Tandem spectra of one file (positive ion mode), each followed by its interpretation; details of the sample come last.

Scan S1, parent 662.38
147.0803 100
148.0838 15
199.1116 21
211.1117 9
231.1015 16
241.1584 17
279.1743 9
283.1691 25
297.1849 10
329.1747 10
No confident match or formula. tR 318 s.

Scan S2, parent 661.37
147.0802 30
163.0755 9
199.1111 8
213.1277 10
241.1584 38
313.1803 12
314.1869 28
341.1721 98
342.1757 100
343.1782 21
Unknown. tR 345 s.

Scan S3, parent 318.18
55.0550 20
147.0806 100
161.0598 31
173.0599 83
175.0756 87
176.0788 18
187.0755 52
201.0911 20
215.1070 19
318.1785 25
Likely calcium adduct ion: CaC11H31N2O4Na+. tR 334 s.

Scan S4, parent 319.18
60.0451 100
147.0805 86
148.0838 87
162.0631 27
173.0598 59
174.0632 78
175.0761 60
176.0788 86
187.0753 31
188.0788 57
Unknown. tR 307 s.

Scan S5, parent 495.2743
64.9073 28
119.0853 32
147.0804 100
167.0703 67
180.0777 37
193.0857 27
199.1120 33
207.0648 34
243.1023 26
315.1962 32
Fragments with one fitting formula: 119.0853 C9H11+. tR 309 s.

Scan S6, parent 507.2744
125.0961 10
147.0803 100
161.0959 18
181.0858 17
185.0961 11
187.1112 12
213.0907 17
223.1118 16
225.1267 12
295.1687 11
Fragments with one fitting formula: 125.0961 C8H13O+. tR 342 s.

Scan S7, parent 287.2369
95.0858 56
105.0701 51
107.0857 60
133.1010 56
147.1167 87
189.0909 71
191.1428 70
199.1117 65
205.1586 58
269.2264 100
Fragments with one fitting formula: 147.1167 C11H15+, 133.1010 C10H13+, 107.0857 C8H11+, 105.0701 C8H9+, 95.0858 C7H11+. tR 361 s.

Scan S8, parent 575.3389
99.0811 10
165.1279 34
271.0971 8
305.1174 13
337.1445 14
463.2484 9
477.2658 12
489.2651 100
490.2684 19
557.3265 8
Fragments with one fitting formula: 165.1279 C11H17O+, 99.0811 C6H11O+. tR 337 s.

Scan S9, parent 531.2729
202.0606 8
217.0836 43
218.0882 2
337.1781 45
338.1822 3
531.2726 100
Ion formula probably C28H42NaO8+. The selected precursor is its M+2 isotope peak. tR 332 s.

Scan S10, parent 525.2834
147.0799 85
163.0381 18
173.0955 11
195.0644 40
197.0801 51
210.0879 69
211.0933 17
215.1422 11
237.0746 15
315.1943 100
Unknown. tR 315 s.

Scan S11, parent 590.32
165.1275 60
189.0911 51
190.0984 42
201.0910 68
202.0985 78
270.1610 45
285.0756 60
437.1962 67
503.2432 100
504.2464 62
Fragments with one fitting formula: 165.1275 C11H17O+. tR 325 s.

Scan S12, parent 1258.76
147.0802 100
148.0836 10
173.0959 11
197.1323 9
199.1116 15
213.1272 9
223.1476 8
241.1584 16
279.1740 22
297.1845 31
No annotation. tR 365 s.

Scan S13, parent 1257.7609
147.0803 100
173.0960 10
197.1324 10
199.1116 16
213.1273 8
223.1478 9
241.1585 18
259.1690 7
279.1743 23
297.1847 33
Unknown. tR 365 s.

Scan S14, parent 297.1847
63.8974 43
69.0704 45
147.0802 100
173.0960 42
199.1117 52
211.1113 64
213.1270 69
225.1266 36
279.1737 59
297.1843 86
Fragments with one fitting formula: 69.0704 C5H9+. tR 317 s.

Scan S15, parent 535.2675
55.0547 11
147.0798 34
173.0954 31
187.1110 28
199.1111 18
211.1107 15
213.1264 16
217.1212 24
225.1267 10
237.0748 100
Fragments with one fitting formula: 55.0547 C4H7+. tR 319 s.

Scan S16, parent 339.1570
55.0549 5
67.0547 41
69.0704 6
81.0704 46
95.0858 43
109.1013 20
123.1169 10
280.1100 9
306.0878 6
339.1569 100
Fragments with one fitting formula: 123.1169 C9H15+, 109.1013 C8H13+, 95.0858 C7H11+, 81.0704 C6H9+, 69.0704 C5H9+, 67.0547 C5H7+. tR 325 s.

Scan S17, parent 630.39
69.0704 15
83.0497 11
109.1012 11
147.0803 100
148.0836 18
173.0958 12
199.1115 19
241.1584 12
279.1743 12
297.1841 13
Fragments with one fitting formula: 109.1012 C8H13+, 83.0497 C5H7O+, 69.0704 C5H9+. tR 355 s.

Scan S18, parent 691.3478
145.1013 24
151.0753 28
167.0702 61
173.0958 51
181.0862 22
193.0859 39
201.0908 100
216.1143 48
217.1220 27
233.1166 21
Fragments with one fitting formula: 145.1013 C11H13+. tR 359 s.

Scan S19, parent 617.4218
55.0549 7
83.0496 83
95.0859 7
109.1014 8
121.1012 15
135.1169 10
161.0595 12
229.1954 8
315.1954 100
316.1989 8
Fragments with one fitting formula: 135.1169 C10H15+, 121.1012 C9H13+, 109.1014 C8H13+, 95.0859 C7H11+, 83.0496 C5H7O+. tR 339 s.

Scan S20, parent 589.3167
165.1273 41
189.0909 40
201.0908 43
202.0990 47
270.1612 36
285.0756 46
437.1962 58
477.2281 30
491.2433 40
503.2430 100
Fragments with one fitting formula: 165.1273 C11H17O+. tR 324 s.

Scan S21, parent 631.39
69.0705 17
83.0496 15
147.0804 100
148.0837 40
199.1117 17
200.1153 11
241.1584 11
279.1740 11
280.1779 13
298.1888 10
Fragments with one fitting formula: 83.0496 C5H7O+, 69.0705 C5H9+. tR 364 s.

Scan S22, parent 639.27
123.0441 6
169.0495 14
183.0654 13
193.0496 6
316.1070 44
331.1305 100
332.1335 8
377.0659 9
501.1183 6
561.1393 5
Fragments with one fitting formula: 123.0441 C7H7O2+. tR 308 s.

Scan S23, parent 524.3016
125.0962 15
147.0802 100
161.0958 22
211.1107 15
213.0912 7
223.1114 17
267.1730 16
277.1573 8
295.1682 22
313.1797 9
Fragments with one fitting formula: 125.0962 C8H13O+. tR 343 s.

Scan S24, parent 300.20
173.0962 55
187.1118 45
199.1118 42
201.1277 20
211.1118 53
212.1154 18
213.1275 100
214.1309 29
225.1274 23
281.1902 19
No annotation. tR 332 s.

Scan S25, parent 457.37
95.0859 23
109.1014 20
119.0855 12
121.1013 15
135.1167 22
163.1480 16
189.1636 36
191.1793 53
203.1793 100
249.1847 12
Fragments with one fitting formula: 163.1480 C12H19+, 135.1167 C10H15+, 121.1013 C9H13+, 119.0855 C9H11+, 109.1014 C8H13+, 95.0859 C7H11+. tR 318 s.

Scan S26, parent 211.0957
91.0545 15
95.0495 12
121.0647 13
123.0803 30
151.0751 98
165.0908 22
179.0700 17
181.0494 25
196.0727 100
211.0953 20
Fragments with one fitting formula: 123.0803 C8H11O+, 121.0647 C8H9O+, 95.0495 C6H7O+, 91.0545 C7H7+. tR 316 s.

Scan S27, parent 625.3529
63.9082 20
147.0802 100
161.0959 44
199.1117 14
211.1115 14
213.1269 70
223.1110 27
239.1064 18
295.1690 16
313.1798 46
Not annotated. tR 338 s.

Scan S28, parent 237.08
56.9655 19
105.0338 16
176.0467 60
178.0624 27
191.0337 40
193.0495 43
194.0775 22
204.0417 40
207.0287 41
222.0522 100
Not annotated. tR 323 s.

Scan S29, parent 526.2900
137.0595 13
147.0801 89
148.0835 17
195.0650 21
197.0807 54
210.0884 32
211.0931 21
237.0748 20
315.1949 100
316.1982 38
Fragments with one fitting formula: 147.0801 C10H11O+. tR 316 s.

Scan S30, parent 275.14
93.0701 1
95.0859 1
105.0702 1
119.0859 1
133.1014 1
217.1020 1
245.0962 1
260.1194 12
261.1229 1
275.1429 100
Fragments with one fitting formula: 133.1014 C10H13+, 119.0859 C9H11+, 105.0702 C8H9+. tR 351 s.

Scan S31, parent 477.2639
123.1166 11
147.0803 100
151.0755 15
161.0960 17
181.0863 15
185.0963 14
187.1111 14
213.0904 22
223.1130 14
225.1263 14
Fragments with one fitting formula: 151.0755 C9H11O2+, 123.1166 C9H15+. tR 348 s.

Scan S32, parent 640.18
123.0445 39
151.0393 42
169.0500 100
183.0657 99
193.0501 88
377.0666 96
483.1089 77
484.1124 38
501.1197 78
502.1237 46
Fragments with one fitting formula: 169.0500 C8H9O4+, 123.0445 C7H7O2+. tR 335 s.

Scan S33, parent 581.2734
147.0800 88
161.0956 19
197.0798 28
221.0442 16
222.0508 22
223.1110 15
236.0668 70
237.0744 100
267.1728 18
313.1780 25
No annotation. tR 320 s.

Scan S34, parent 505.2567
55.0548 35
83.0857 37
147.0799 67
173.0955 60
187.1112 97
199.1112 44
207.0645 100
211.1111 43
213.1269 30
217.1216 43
Fragments with one fitting formula: 83.0857 C6H11+, 55.0548 C4H7+. tR 315 s.

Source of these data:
Organism or sample type: Euphorbiaceae
Mass spectrometer: Q-Exactive Plus
Preparation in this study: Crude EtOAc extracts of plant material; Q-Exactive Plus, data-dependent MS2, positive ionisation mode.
Material: plant crude extract
Method: Q-Exactive Plus, ddMS2, positive mode
Extract: ethyl acetate
Setting: New Caledonia
Study: New Caledonian Euphorbiaceae part1
Tags: euphorbiaceae, new-caledonia
